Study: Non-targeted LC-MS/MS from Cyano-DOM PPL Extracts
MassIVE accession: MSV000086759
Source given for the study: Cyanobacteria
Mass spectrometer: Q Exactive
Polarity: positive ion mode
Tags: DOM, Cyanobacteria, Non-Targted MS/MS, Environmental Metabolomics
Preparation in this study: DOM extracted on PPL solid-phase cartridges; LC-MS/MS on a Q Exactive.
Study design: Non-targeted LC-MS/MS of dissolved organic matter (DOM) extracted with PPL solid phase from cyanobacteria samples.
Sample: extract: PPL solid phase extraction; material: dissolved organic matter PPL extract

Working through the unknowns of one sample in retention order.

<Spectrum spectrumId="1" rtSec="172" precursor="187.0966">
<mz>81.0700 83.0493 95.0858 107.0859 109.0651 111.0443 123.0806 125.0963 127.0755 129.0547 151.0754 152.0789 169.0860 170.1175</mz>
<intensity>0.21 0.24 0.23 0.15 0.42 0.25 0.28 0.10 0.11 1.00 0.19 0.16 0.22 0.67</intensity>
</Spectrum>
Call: Likely formula C9H14O4 ([M+H]+, ion C9H15O4+).
Assigned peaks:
- 81.0700 C6H9+
- 83.0493 C5H7O+
- 95.0858 C7H11+ (loss of C2H4O4)
- 107.0859 C8H11+ (loss of CH4O4)
- 109.0651 C7H9O+ (loss of C2H6O3)
- 111.0443 C6H7O2+ (loss of C3H8O2)
- 123.0806 C8H11O+ (loss of CH2O2 + H2O)
- 125.0963 C8H13O+ (loss of CH2O3)
- 127.0755 C7H11O2+ (loss of C2H4O2)
- 129.0547 C6H9O3+ (loss of C3H6O)
- 151.0754 C9H11O2+ (loss of 2 H2O)
- 169.0860 C9H13O3+ (loss of H2O)

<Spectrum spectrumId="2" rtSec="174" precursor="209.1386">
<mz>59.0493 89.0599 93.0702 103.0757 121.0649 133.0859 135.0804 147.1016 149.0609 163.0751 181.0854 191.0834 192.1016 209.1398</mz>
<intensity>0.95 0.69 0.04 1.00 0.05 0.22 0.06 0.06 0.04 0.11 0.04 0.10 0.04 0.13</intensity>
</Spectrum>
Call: [M+H]+ of C9H20O5, probably COCCOCCOCCOCCO. Class: Organooxygen compounds.
Candidates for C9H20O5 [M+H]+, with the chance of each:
- 81% COCCOCCOCCOCCO
- 19% something else
Assigned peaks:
- 59.0493 C3H7O+
- 89.0599 C4H9O2+
- 103.0757 C5H11O2+ from *CCOCCOC
- 121.0649 C8H9O+ (loss of CH12O4)
- 133.0859 C6H13O3+ (loss of C3H8O2)
- 147.1016 C7H15O3+ from *CCOCCOCCOC
- 209.1398 C9H21O5+ precursor

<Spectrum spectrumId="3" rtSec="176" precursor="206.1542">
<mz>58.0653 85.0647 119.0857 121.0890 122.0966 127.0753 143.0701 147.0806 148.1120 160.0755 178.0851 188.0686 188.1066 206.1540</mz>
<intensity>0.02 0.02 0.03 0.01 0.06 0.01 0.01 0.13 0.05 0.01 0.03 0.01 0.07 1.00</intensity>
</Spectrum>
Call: Likely formula C13H19NO ([M+H]+, ion C13H20NO+).
Candidates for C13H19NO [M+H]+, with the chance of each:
- 10% CCCNC1CCc2c(O)cccc2C1
- 3% 1-phenyl-2-(propylamino)butan-1-one, CCCNC(CC)C(=O)c1ccccc1
- 87% something else
Assigned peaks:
- 58.0653 C3H8N+
- 85.0647 C5H9O+
- 119.0857 C9H11+ (loss of C4H9NO)
- 122.0966 C8H12N+ (loss of C5H8O)
- 147.0806 C10H11O+ (loss of C3H9N)
- 148.1120 C10H14N+ (loss of C3H6O)
- 206.1540 C13H20NO+ precursor

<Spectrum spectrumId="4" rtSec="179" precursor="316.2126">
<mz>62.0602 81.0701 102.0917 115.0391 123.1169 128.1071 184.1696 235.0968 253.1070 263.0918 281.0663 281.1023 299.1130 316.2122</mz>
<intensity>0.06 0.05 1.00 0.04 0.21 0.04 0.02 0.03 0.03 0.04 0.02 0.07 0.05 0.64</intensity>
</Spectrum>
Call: Likely formula C16H29NO5 ([M+H]+, ion C16H30NO5+).
Assigned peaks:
- 62.0602 C2H8NO+
- 81.0701 C6H9+
- 102.0917 C5H12NO+
- 123.1169 C9H15+
- 316.2122 C16H30NO5+ precursor

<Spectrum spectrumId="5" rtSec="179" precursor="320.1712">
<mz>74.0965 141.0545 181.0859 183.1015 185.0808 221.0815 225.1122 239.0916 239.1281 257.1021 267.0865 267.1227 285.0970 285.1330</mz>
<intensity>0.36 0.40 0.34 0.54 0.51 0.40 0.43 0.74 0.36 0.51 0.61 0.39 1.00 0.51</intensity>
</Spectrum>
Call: Tentative composition C14H26NO7+.
Assigned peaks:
- 141.0545 C7H9O3+
- 183.1015 C10H15O3+
- 185.0808 C9H13O4+
- 221.0815 C12H13O4+ (loss of C2H13NO3)
- 225.1122 C12H17O4+ (loss of C2H9NO3)
- 239.0916 C12H15O5+ (loss of C2H11NO2)
- 239.1281 C13H19O4+ (loss of CH7NO3)
- 257.1021 C12H17O6+ (loss of C2H9NO)
- 267.1227 C14H19O5+ (loss of 2 H2O + NH3)
- 285.1330 C14H21O6+ (loss of H2O + NH3)

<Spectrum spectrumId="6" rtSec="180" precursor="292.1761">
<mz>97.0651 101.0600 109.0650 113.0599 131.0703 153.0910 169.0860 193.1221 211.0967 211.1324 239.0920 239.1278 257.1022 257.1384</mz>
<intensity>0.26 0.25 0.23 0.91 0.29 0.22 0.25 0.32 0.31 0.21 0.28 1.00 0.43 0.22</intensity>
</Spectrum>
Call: Likely formula C13H22O6 ([M+NH4]+, ion C13H26NO6+).
Assigned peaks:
- 97.0651 C6H9O+
- 101.0600 C5H9O2+
- 109.0650 C7H9O+
- 113.0599 C6H9O2+
- 131.0703 C6H11O3+
- 153.0910 C9H13O2+
- 193.1221 C12H17O2+ (loss of CH9NO4)
- 211.0967 C11H15O4+ (loss of C2H11NO2)
- 211.1324 C12H19O3+ (loss of CH7NO3)
- 239.1278 C13H19O4+ (loss of 2 H2O + NH3)
- 257.1384 C13H21O5+ (loss of H2O + NH3)

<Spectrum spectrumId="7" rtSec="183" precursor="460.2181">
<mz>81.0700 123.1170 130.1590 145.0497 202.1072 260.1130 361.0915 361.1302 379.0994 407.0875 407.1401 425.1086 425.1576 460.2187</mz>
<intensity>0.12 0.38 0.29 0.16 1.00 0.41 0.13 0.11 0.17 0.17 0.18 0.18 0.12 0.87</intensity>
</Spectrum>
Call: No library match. Formula candidates: C21H34NO10+ (61% of fragment height). By mass alone: 130.1590 C8H20N+, 123.1170 C9H15+, 81.0700 C6H9+.

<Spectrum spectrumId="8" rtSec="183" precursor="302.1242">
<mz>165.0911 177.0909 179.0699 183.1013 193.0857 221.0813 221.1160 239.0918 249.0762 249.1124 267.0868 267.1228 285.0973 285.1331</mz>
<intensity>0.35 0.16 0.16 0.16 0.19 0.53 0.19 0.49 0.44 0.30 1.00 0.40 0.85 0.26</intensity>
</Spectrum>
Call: Tentative composition C13H20NO7+.
Assigned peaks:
- 165.0911 C10H13O2+
- 177.0909 C11H13O2+
- 179.0699 C10H11O3+
- 183.1013 C10H15O3+
- 193.0857 C11H13O3+
- 221.0813 C12H13O4+ (loss of CH7NO3)
- 239.0918 C12H15O5+ (loss of CH5NO2)
- 249.0762 C13H13O5+ (loss of 2 H2O + NH3)
- 267.0868 C13H15O6+ (loss of H2O + NH3)
- 285.0973 C13H17O7+ (loss of NH3)

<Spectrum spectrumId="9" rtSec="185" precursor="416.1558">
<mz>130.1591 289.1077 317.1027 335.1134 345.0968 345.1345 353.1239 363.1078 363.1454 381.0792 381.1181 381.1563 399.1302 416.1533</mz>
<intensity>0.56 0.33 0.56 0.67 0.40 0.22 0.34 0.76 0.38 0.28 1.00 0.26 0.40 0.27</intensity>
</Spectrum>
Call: Composition C18H26NO10+; not identified further. A better scan would help confirm this.
Assigned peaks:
- 289.1077 C16H17O5+
- 317.1027 C17H17O6+ (loss of CH9NO4)
- 335.1134 C17H19O7+ (loss of CH7NO3)
- 345.0968 C18H17O7+ (loss of H9NO3)
- 353.1239 C17H21O8+ (loss of CH5NO2)
- 363.1078 C18H19O8+ (loss of 2 H2O + NH3)
- 381.1181 C18H21O9+ (loss of H2O + NH3)
- 399.1302 C18H23O10+ (loss of NH3)
- 416.1533 C18H26NO10+ precursor

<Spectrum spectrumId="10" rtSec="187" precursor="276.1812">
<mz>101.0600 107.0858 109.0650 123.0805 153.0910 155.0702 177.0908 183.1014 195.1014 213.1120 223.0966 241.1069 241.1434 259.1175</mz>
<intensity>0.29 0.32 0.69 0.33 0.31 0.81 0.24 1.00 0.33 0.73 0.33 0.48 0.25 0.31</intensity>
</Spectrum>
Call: Tentative composition C13H26NO5+.
Assigned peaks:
- 101.0600 C5H9O2+
- 107.0858 C8H11+
- 109.0650 C7H9O+
- 123.0805 C8H11O+
- 177.0908 C11H13O2+ (loss of C2H13NO3)
- 183.1014 C10H15O3+ (loss of C3H11NO2)
- 195.1014 C11H15O3+ (loss of C2H11NO2)
- 213.1120 C11H17O4+ (loss of C2H9NO)
- 241.1434 C13H21O4+ (loss of H2O + NH3)

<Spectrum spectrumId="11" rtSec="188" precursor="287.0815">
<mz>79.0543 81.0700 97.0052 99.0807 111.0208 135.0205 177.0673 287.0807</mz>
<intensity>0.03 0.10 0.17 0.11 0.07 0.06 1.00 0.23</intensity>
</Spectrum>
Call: [M+H]+ of C9H20O6P2, probably CCC1(COP(C)(=O)OC)COP(C)(=O)OC1. Class: Organooxygen compounds.
Candidates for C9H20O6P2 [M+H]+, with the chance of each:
- 78% CCC1(COP(C)(=O)OC)COP(C)(=O)OC1
- 22% something else
Assigned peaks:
- 81.0700 C6H9+
- 97.0052 CH6O3P+
- 99.0807 C6H11O+
- 111.0208 C2H8O3P+
- 135.0205 C4H8O3P+
- 177.0673 C7H14O3P+ from *CC1(CC)COP(C)(=O)OC1
- 287.0807 C9H21O6P2+ precursor

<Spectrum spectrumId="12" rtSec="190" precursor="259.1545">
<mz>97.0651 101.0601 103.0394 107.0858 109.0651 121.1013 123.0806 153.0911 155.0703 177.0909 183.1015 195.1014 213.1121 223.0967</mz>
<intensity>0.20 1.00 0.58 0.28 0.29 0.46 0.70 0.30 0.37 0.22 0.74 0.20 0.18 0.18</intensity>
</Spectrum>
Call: Tentative composition C13H23O5+.
Assigned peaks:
- 97.0651 C6H9O+
- 101.0601 C5H9O2+
- 103.0394 C4H7O3+
- 107.0858 C8H11+
- 109.0651 C7H9O+
- 121.1013 C9H13+
- 123.0806 C8H11O+
- 153.0911 C9H13O2+
- 155.0703 C8H11O3+
- 177.0909 C11H13O2+ (loss of C2H10O3)
- 183.1015 C10H15O3+ (loss of C3H8O2)
- 195.1014 C11H15O3+ (loss of C2H8O2)
- 213.1121 C11H17O4+ (loss of C2H6O)

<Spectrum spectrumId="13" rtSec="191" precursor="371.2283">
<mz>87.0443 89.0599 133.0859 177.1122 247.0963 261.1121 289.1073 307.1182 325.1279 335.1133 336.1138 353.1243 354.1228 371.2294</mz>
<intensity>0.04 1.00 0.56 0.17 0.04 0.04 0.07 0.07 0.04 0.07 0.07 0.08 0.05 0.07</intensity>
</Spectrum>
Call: Tentatively Octaethylene glycol, OCCOCCOCCOCCOCCOCCOCCOCCO (C16H34O9, [M+H]+).
Candidates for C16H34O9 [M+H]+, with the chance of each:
- 64% Octaethylene glycol, OCCOCCOCCOCCOCCOCCOCCOCCO
- 36% something else
Assigned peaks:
- 87.0443 C4H7O2+
- 89.0599 C4H9O2+
- 133.0859 C6H13O3+
- 177.1122 C8H17O4+
- 371.2294 C16H35O9+ precursor

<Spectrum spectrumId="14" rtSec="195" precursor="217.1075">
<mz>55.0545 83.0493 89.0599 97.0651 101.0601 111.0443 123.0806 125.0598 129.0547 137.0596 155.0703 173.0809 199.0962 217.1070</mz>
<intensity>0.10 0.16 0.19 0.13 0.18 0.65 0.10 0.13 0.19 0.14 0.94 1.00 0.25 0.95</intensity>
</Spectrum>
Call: Tentatively Lactone G (AA-DEG), O=C1CCCCC(=O)OCCOCCO1 or a related isomer (C10H16O5, [M+H]+).
Candidates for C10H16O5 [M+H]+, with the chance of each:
- 30% Lactone G (AA-DEG), O=C1CCCCC(=O)OCCOCCO1
- 70% something else
Assigned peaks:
- 55.0545 C4H7+
- 83.0493 C5H7O+
- 89.0599 C4H9O2+
- 97.0651 C6H9O+
- 101.0601 C5H9O2+
- 111.0443 C6H7O2+
- 123.0806 C8H11O+ (loss of C2H6O4)
- 125.0598 C7H9O2+ (loss of C3H8O3)
- 129.0547 C6H9O3+ (loss of C4H8O2)
- 137.0596 C8H9O2+ (loss of C2H8O3)
- 155.0703 C8H11O3+ (loss of C2H6O2)
- 173.0809 C8H13O4+ (loss of C2H4O)
- 199.0962 C10H15O4+ (loss of H2O)
- 217.1070 C10H17O5+ precursor

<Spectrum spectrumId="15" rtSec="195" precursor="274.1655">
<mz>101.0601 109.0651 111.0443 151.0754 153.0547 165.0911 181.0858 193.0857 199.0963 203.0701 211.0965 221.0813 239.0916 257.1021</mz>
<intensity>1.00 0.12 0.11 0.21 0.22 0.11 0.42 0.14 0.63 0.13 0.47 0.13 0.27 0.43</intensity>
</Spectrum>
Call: Tentative composition C13H24NO5+.
Assigned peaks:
- 101.0601 C5H9O2+
- 109.0651 C7H9O+
- 111.0443 C6H7O2+
- 165.0911 C10H13O2+
- 181.0858 C10H13O3+ (loss of C3H11NO2)
- 193.0857 C11H13O3+ (loss of C2H11NO2)
- 199.0963 C10H15O4+ (loss of C3H9NO)
- 211.0965 C11H15O4+ (loss of C2H9NO)
